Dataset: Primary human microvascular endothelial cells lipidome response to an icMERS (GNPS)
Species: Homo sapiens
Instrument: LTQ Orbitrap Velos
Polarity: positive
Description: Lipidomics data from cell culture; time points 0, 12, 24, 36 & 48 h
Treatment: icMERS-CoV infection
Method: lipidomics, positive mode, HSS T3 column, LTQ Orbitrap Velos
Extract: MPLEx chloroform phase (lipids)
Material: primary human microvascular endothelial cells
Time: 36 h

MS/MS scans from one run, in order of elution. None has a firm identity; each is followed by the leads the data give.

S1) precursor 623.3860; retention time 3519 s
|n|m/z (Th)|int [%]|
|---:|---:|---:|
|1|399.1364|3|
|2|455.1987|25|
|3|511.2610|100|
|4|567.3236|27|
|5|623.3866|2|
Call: Precursor loses C4H8 to 567.3236. Formula candidates: C38H56O5P+, score 0.16.

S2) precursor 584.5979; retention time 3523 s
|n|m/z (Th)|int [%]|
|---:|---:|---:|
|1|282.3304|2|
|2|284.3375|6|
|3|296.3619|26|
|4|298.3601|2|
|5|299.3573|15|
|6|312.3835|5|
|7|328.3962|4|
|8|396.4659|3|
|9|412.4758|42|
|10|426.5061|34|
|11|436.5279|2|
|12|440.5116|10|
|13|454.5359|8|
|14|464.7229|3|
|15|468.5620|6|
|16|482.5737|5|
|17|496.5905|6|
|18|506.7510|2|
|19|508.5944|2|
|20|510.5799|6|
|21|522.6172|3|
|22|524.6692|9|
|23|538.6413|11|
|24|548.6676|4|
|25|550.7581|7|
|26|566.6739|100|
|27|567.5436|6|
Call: Likely inorganic or metal-containing ion.

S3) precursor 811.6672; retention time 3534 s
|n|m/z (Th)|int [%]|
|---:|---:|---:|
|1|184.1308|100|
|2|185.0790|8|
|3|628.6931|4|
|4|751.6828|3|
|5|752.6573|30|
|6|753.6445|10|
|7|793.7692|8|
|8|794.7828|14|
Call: Best ion formula, uncertain: C47H92N2O6P+. This scan alone may not settle the call. Some main peaks are unassigned, so the spectrum may be mixed.

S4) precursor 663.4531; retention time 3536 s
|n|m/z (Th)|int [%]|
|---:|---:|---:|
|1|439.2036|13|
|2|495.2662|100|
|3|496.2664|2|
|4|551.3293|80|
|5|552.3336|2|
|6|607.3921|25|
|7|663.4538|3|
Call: Likely Tris(2,4-di-tert-butylphenyl)phosphate, CC(C)(C)c1ccc(OP(=O)(Oc2ccc(C(C)(C)C)cc2C(C)(C)C)Oc2ccc(C(C)(C)C)cc2C(C)(C)C)c(C(C)(C)C)c1 or a close isomer (C42H63O4P, [M+H]+). Likely class: Organic phosphoric acids and derivatives.
Annotated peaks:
663.4538 = C42H64O4P+ (precursor)
607.3921 = C38H56O4P+ loss of C4H8
551.3293 = C34H48O4P+
495.2662 = C30H40O4P+
439.2036 = C26H32O4P+
Structure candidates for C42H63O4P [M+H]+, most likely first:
Tris(2,4-di-tert-butylphenyl)phosphate, CC(C)(C)c1ccc(OP(=O)(Oc2ccc(C(C)(C)C)cc2C(C)(C)C)Oc2ccc(C(C)(C)C)cc2C(C)(C)C)c(C(C)(C)C)c1, p=0.40
tris(3,5-ditert-butylphenyl) phosphate, CC(C)(C)c1cc(OP(=O)(Oc2cc(C(C)(C)C)cc(C(C)(C)C)c2)Oc2cc(C(C)(C)C)cc(C(C)(C)C)c2)cc(C(C)(C)C)c1, p=0.04
not listed, p=0.56

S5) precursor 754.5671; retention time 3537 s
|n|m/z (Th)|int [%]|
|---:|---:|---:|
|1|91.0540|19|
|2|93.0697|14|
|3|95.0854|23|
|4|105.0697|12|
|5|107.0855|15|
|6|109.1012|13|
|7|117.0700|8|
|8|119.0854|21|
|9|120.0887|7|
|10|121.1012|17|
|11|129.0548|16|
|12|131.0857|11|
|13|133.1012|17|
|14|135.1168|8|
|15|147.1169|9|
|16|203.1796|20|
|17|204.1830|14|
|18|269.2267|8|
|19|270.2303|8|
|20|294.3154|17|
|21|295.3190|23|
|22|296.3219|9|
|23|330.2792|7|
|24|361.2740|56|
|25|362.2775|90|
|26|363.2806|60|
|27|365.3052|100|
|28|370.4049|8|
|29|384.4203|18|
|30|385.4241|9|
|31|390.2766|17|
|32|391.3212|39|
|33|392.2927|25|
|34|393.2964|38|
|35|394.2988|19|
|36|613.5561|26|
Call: Fragments with one fitting formula: 147.1169 C11H15+, 135.1168 C10H15+, 133.1012 C10H13+, 131.0857 C10H11+, 129.0548 C6H9O3+, 121.1012 C9H13+, 119.0854 C9H11+, 117.0700 C9H9+, 109.1012 C8H13+, 107.0855 C8H11+, 105.0697 C8H9+, 95.0854 C7H11+, 93.0697 C7H9+, 91.0540 C7H7+.

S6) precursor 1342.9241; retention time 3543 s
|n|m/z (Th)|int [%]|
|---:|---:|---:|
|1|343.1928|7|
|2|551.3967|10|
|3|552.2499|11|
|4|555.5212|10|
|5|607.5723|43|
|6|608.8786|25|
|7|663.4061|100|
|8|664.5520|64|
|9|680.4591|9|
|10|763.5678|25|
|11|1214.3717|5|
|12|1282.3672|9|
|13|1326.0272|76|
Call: Ion formula C84H130NO8P2+; adduct and structure open. This ion alone may not settle the call. Some main peaks are unassigned, so the spectrum may be mixed.

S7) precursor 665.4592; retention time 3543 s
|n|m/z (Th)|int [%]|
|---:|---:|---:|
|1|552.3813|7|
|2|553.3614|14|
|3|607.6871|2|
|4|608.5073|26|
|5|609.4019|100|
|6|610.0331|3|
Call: Ion formula C42H64O4P+; adduct and structure open. What was isolated is the M+2 isotope of that ion.

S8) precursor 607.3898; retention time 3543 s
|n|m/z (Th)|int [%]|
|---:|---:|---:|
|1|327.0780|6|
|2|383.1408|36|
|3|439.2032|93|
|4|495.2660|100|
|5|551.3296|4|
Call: Ion C38H56O4P+, likely [M+H]+ of C38H55O4P; structure open. Likely class: Organic phosphoric acids and derivatives.
Annotated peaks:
551.3296 = C34H48O4P+ loss of C4H8
495.2660 = C30H40O4P+
439.2032 = C26H32O4P+
383.1408 = C22H24O4P+
327.0780 = C18H16O4P+
Structure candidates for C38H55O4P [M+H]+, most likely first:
CC(C)(C)c1ccc(OP(=O)(Oc2ccc(C(C)(C)C)cc2C(C)(C)C)Oc2ccc(C(C)(C)C)cc2C(C)(C)C)cc1 (in silico), p=0.16
(2-tert-butylphenyl) bis(2,4-ditert-butylphenyl) phosphate, CC(C)(C)c1ccc(OP(=O)(Oc2ccccc2C(C)(C)C)Oc2ccc(C(C)(C)C)cc2C(C)(C)C)c(C(C)(C)C)c1, p=0.04
not listed, p=0.80

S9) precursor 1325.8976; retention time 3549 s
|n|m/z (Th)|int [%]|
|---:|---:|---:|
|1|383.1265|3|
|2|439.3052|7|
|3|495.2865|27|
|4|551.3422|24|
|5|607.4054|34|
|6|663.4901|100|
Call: Best ion formula, uncertain: C84H127O8P2+. This ion alone may not settle the call. Some main peaks are unassigned, so the spectrum may be mixed.

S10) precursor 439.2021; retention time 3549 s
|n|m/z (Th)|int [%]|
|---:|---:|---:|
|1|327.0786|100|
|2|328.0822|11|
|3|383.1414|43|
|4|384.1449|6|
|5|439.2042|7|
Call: Ion C26H32O4P+, likely [M+H]+ of C26H31O4P; structure open.
Annotated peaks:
439.2042 = C26H32O4P+ (precursor)
383.1414 = C22H24O4P+ loss of C4H8
327.0786 = C18H16O4P+
Structure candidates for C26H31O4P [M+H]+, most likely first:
bis(4-tert-butylphenyl) phenyl phosphate, CC(C)(C)c1ccc(OP(=O)(Oc2ccccc2)Oc2ccc(C(C)(C)C)cc2)cc1, p=0.30
bis(2-tert-butylphenyl) phenyl phosphate, CC(C)(C)c1ccccc1OP(=O)(Oc1ccccc1)Oc1ccccc1C(C)(C)C, p=0.12
(2,4-ditert-butylphenyl) diphenyl phosphate, CC(C)(C)c1ccc(OP(=O)(Oc2ccccc2)Oc2ccccc2)c(C(C)(C)C)c1, p=0.03
not listed, p=0.55

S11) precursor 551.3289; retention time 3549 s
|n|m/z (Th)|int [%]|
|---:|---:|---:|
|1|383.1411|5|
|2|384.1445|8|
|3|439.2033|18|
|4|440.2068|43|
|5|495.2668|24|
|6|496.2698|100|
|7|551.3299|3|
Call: Best ion formula, uncertain: C34H48O4P+. This scan alone may not settle the call.

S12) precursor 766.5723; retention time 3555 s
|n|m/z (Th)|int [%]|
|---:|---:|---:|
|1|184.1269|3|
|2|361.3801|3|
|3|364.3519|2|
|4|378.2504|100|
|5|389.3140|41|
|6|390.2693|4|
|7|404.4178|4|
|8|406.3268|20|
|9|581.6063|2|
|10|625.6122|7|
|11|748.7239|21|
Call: Best ion formula, uncertain: C44H81NO7P+.

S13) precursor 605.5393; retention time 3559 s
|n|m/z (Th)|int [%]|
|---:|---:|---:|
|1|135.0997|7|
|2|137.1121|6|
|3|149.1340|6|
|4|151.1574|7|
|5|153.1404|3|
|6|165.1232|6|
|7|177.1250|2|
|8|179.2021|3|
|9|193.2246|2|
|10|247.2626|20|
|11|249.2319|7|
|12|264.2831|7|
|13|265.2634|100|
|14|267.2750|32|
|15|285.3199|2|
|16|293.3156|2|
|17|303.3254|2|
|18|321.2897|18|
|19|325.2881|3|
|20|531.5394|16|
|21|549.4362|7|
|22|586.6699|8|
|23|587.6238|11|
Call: Precursor loses C2H2O3 to 531.5394. Fragments with one fitting formula: 165.1232 C6H17N2O3+.

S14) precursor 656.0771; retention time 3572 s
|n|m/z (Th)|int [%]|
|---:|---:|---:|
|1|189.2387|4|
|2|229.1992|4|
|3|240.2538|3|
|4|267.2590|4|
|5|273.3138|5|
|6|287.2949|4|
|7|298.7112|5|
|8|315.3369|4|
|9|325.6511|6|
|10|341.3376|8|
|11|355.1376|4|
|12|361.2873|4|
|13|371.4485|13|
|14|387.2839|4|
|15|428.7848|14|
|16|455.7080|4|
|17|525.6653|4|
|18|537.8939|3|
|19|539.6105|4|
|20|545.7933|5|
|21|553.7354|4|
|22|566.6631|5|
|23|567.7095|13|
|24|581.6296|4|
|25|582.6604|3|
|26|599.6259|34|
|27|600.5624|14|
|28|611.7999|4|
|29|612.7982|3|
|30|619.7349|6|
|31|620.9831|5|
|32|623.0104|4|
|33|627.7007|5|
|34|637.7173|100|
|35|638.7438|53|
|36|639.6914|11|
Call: Likely inorganic or metal-containing ion.

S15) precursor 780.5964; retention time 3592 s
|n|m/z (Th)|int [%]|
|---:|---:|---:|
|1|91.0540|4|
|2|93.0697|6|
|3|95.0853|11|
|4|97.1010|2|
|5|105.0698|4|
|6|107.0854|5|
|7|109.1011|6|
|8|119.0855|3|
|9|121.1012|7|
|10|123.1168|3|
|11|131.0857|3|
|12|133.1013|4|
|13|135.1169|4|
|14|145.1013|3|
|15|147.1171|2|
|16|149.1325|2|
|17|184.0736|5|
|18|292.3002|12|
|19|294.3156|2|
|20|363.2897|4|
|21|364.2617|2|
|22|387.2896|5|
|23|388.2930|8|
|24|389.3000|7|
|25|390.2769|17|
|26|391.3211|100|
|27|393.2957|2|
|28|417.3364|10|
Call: Fragments with one fitting formula: 121.1012 C9H13+, 109.1011 C8H13+, 107.0854 C8H11+, 95.0853 C7H11+, 93.0697 C7H9+.

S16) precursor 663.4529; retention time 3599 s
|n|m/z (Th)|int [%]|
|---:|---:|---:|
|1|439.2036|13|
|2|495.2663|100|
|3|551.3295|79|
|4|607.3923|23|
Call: Likely Tris(2,4-di-tert-butylphenyl)phosphate, CC(C)(C)c1ccc(OP(=O)(Oc2ccc(C(C)(C)C)cc2C(C)(C)C)Oc2ccc(C(C)(C)C)cc2C(C)(C)C)c(C(C)(C)C)c1 or a close isomer (C42H63O4P, [M+H]+). Likely class: Organic phosphoric acids and derivatives.
Annotated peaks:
607.3923 = C38H56O4P+ loss of C4H8
551.3295 = C34H48O4P+
495.2663 = C30H40O4P+
439.2036 = C26H32O4P+
Structure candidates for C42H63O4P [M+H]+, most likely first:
Tris(2,4-di-tert-butylphenyl)phosphate, CC(C)(C)c1ccc(OP(=O)(Oc2ccc(C(C)(C)C)cc2C(C)(C)C)Oc2ccc(C(C)(C)C)cc2C(C)(C)C)c(C(C)(C)C)c1, p=0.40
tris(3,5-ditert-butylphenyl) phosphate, CC(C)(C)c1cc(OP(=O)(Oc2cc(C(C)(C)C)cc(C(C)(C)C)c2)Oc2cc(C(C)(C)C)cc(C(C)(C)C)c2)cc(C(C)(C)C)c1, p=0.04
not listed, p=0.56
